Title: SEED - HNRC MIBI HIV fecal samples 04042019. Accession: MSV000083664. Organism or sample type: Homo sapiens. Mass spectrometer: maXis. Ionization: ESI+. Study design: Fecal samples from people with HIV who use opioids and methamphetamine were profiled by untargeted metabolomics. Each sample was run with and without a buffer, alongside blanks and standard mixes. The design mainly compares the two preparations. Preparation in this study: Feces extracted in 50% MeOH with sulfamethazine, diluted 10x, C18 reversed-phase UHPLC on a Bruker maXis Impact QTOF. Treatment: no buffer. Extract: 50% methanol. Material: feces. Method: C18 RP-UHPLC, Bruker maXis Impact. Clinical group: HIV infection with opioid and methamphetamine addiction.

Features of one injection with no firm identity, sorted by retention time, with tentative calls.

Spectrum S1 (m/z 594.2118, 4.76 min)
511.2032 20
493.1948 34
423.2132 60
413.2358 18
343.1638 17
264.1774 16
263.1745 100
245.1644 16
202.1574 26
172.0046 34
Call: Unknown.

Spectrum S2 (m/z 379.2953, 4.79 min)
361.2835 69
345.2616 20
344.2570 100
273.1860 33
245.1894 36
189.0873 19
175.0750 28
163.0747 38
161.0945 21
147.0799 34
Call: Ion formula probably C22H39N2O3+. Estimated probability 0.54.
Annotated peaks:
- 361.2835 C22H37N2O2+ loss of H2O
- 344.2570 C22H34NO2+ loss of H2O + NH3
- 245.1894 C17H25O+
- 175.0750 C11H11O2+
- 163.0747 C10H11O2+
- 161.0945 C11H13O+
- 147.0799 C10H11O+

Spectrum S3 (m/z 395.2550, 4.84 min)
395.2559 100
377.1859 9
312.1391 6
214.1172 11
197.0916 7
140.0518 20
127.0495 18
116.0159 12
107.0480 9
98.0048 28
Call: Unassigned.

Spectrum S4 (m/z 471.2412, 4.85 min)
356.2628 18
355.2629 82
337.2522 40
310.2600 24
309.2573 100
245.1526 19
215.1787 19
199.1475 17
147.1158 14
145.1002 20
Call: Likely formula C24H38O7S ([M+H]+, ion C24H39O7S+). Estimated probability 0.85.
Candidates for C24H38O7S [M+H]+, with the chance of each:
- 0.13 CC(CCC(=O)O)C1CCC2C3CCC4CC(OS(=O)(=O)O)CCC4(C)C3CC(=O)C12C (in silico)
- 0.87 none of these
Annotated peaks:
- 355.2629 C21H39O2S+
- 337.2522 C21H37OS+
- 309.2573 C20H37S+
- 245.1526 C16H21O2+
- 215.1787 C16H23+
- 199.1475 C15H19+
- 147.1158 C11H15+
- 145.1002 C11H13+

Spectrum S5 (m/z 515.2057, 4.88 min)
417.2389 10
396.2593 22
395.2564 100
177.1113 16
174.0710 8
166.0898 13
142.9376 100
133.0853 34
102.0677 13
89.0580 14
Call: Low-mass fragments fit 133.0853 C6H13O3+, 89.0580 C4H9O2+. Often a marker: 133.0853 (polyethylene glycol unit); isomers are possible.

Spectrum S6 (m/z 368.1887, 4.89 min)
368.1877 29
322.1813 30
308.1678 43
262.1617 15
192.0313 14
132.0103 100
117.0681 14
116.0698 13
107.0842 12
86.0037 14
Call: Likely formula C19H29NO4S ([M+H]+, ion C19H30NO4S+). Estimated probability 0.88.
Annotated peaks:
- 368.1877 precursor
- 322.1813 C18H28NO2S+ loss of CH2O2
- 262.1617 C16H24NS+
- 192.0313 C6H10NO4S+
- 132.0103 C4H6NO2S+
- 117.0681 C9H9+
- 116.0698 C5H10NO2+
- 107.0842 C8H11+

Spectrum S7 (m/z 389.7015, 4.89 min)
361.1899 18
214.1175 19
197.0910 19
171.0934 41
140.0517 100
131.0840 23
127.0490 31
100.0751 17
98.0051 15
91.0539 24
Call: Low-mass fragments fit 131.0840 C10H11+, 91.0539 C7H7+. Often a marker: 91.0539 (benzyl or tropylium); isomers are possible.

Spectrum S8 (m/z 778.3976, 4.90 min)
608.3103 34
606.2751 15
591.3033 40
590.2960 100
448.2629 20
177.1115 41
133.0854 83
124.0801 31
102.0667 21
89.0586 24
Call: Low-mass fragments fit 133.0854 C6H13O3+, 89.0586 C4H9O2+. Often a marker: 133.0854 (polyethylene glycol unit), 89.0586 (polyethylene glycol unit); isomers are possible.

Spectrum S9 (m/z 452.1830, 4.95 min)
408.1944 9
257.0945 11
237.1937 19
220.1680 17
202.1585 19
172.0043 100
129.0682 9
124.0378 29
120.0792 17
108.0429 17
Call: Ion formula probably C21H30N3O6S+. Class: Benzene and substituted derivatives. Estimated probability 0.67.
Annotated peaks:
- 408.1944 C20H30N3O4S+ loss of CO2
- 237.1937 C14H25N2O+
- 220.1680 C14H22NO+
- 202.1585 C14H20N+
- 172.0043 C6H6NO3S+
- 129.0682 C10H9+
- 124.0378 C6H6NO2+
- 120.0792 C8H10N+
- 108.0429 C6H6NO+

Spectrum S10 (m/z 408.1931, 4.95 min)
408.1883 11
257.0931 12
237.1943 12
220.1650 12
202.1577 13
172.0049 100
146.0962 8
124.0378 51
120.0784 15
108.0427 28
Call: [M+H]+ of C20H29N3O4S; a weak lead is CC(C)CN(CC(O)C(N)Cc1ccccc1)S(=O)(=O)c1ccc(N)c(O)c1 or something close to it. Estimated probability 0.51.
Candidates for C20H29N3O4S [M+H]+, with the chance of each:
- 0.27 CC(C)CN(CC(O)C(N)Cc1ccccc1)S(=O)(=O)c1ccc(N)c(O)c1
- 0.11 CC(C)CN(CC(O)C(N)Cc1ccccc1)S(=O)(=O)c1ccc(O)c(N)c1
- 0.04 CC(C)CN(CC(O)C(N)Cc1ccccc1)S(=O)(=O)c1ccc(NO)cc1
- 0.58 none of these
Annotated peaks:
- 408.1883 precursor
- 257.0931 C11H17N2O3S+
- 237.1943 C14H25N2O+
- 202.1577 C14H20N+
- 172.0049 C6H6NO3S+
- 146.0962 C10H12N+
- 124.0378 C6H6NO2+
- 108.0427 C6H6NO+

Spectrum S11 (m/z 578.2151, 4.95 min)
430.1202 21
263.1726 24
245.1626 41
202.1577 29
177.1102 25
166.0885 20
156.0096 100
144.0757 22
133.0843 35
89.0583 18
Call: Low-mass fragments fit 89.0583 C4H9O2+. Often a marker: 89.0583 (polyethylene glycol unit); isomers are possible.

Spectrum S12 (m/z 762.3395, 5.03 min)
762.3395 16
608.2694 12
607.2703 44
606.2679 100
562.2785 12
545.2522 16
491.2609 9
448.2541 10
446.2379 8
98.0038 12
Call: Likely formula C39H51N7O5S2 ([M+H]+, ion C39H52N7O5S2+). Estimated probability 0.99.
Candidates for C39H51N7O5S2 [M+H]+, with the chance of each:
- 0.12 CC(C)c1nc(CNC(=O)NC(CCN2CCOCC2)C(=O)NC(CCC(Cc2ccccc2)NC(=O)OCc2cncs2)Cc2ccccc2)cs1 (in silico)
- 0.07 CCc1nc(CN(C)C(=O)NC(CCN2CCOCC2)C(=O)NC(CCC(Cc2ccccc2)NC(=O)OCc2cncs2)Cc2ccccc2)cs1 (in silico)
- 0.81 none of these

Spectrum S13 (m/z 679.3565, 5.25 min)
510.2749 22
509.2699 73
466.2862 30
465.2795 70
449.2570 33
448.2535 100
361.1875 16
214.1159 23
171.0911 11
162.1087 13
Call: [M+H]+ of C36H50N6O5S; a weak lead is CC(C)c1nc(CN(C)C(=O)NC(CCN2CCOCC2)C(=O)NC(CCC(Cc2ccccc2)NC(=O)O)Cc2ccccc2)cs1 or something close to it. Class: Carboxylic acids and derivatives. Estimated probability 0.52.
Candidates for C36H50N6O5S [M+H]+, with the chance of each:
- 0.39 CC(C)c1nc(CN(C)C(=O)NC(CCN2CCOCC2)C(=O)NC(CCC(Cc2ccccc2)NC(=O)O)Cc2ccccc2)cs1
- 0.61 none of these
Annotated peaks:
- 466.2862 C28H40N3OS+
- 214.1159 C9H16N3O3+
- 171.0911 C11H11N2+

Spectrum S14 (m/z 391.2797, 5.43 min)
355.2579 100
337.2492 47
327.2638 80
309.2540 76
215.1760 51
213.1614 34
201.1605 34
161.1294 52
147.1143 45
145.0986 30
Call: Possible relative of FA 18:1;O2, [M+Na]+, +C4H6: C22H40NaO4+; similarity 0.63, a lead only. Candidate ion formulas, none certain: C22H40NaO4+ (score 0.11, explains 90%). Mass differences fit 2 H2O to 355.2579, CH2O2 + H2O to 327.2638.

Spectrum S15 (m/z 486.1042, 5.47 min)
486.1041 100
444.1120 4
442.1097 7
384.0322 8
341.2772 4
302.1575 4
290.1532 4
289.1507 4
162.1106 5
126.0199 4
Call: Ion formula probably C23H23ClFNNaO6+. Another ion of the same compound would help confirm this.

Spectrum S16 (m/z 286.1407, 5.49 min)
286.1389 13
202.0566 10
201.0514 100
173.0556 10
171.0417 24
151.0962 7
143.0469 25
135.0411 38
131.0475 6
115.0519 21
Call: Ion formula probably C17H20NO3+. This scan alone may not settle the call. Much of the strong signal is not assigned to this ion.

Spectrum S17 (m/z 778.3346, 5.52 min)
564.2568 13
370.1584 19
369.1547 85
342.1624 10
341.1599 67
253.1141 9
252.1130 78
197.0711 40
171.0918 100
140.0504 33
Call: Ion formula probably C39H52N7O6S2+. Class: Carboxylic acids and derivatives. Estimated probability 0.84.

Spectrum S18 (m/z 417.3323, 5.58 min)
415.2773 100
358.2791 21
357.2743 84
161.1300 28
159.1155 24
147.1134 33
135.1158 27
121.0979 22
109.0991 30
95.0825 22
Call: Ion formula probably C27H45O3+. Estimated probability 0.59.
Annotated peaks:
- 357.2743 C24H37O2+ loss of C3H8O
- 161.1300 C12H17+
- 159.1155 C12H15+
- 135.1158 C10H15+
- 109.0991 C8H13+

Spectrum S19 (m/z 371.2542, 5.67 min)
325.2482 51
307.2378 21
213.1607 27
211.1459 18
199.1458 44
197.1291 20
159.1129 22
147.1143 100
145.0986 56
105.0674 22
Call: The ion is C24H35O3+. This scan alone may not settle the call. Much of the strong signal is not assigned to this ion.

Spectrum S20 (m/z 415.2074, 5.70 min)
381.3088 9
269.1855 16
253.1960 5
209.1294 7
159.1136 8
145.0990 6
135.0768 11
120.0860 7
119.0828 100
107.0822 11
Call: Ion formula probably C22H32NaO6+. Estimated probability 0.56.
Annotated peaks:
- 269.1855 C17H26NaO+
- 145.0990 C11H13+
- 135.0768 C7H12NaO+

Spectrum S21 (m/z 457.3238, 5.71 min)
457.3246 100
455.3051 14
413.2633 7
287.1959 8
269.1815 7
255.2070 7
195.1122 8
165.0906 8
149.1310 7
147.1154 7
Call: Ion formula probably C27H46NaO4+. This scan alone may not settle the call. Estimated probability 0.58.
Annotated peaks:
- 457.3246 precursor
- 413.2633 C24H38NaO4+ loss of C3H8
- 287.1959 C17H28NaO2+
- 165.0906 C10H13O2+
- 149.1310 C11H17+
- 147.1154 C11H15+

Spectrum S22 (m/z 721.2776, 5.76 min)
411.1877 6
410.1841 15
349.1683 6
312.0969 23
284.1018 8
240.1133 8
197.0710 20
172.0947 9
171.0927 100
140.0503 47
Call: [M+H]+ of C36H44N6O6S2, probably CC(C)c1nc(CN(C)C(=O)NC(CC(=O)O)C(=O)NC(CCC(Cc2ccccc2)NC(=O)OCc2cncs2)Cc2ccccc2)cs1. Class: Carboxylic acids and derivatives. Estimated probability 0.76.
Candidates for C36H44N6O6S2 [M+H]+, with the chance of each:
- 0.76 CC(C)c1nc(CN(C)C(=O)NC(CC(=O)O)C(=O)NC(CCC(Cc2ccccc2)NC(=O)OCc2cncs2)Cc2ccccc2)cs1
- 0.24 none of these
Annotated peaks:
- 240.1133 C11H18N3OS+
- 171.0927 C8H15N2S+ (*N(C)Cc1csc(C(C)C)n1)

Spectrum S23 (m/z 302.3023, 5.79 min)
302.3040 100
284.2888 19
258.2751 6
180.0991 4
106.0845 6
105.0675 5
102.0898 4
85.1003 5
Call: The ion is C18H40NO2+.

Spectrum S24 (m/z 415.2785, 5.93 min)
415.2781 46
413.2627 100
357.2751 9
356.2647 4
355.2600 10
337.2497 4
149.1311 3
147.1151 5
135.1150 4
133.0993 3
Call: The ion is C24H40NaO4+.

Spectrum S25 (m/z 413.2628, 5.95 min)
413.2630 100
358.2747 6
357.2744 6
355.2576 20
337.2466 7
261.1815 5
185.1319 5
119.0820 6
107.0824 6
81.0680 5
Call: Likely formula C24H38O4 ([M+Na]+, ion C24H38NaO4+). Class: Steroids and steroid derivatives. This scan alone may not settle the call. Estimated probability 0.78.
Candidates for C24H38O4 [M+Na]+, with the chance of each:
- 0.12 3a,7k-chenodeoxy-cholic-acid, CC(CCC(=O)O)C1CCC2C3C(=O)CC4CC(O)CCC4(C)C3CCC12C
- 0.09 12-Ketolithocholic acid, CC(CCC(=O)O)C1CCC2C3CCC4CC(O)CCC4(C)C3CC(=O)C12C
- 0.05 3beta,6beta-Dihydroxychol-4-en-24-oic Acid, CC(CCC(=O)O)C1CCC2C3CC(O)C4=CC(O)CCC4(C)C3CCC12C
- 0.74 none of these
Annotated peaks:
- 413.2630 precursor
- 337.2466 C22H34NaO+ loss of C2H4O3
- 185.1319 C14H17+

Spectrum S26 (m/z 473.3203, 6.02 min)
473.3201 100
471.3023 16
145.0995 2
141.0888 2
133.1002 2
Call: The ion is C27H46NaO5+. This scan alone may not settle the call.

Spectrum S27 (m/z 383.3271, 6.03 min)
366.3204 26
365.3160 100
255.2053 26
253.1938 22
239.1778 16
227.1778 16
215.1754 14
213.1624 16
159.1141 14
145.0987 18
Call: Likely formula C27H46O3 ([M+H-2H2O]+, ion C27H43O+). Estimated probability 0.89.
Annotated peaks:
- 365.3160 C27H41+ loss of H2O
- 253.1938 C19H25+
- 239.1778 C18H23+
- 227.1778 C17H23+
- 213.1624 C16H21+

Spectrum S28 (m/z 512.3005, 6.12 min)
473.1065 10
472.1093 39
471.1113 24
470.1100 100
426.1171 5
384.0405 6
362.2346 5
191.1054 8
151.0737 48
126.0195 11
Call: Ion formula probably C27H46NO6S+. Much of the strong signal is not assigned to this ion.

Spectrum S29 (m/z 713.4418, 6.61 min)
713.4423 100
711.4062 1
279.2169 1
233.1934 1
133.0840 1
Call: Ion formula probably C36H66NaO12+. This scan alone may not settle the call.

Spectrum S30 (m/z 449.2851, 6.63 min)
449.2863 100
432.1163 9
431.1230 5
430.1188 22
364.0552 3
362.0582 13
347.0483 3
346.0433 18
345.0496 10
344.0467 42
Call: Ion formula probably C24H42NaO6+. Another ion of the same compound would help confirm this. Much of the strong signal is not assigned to this ion.
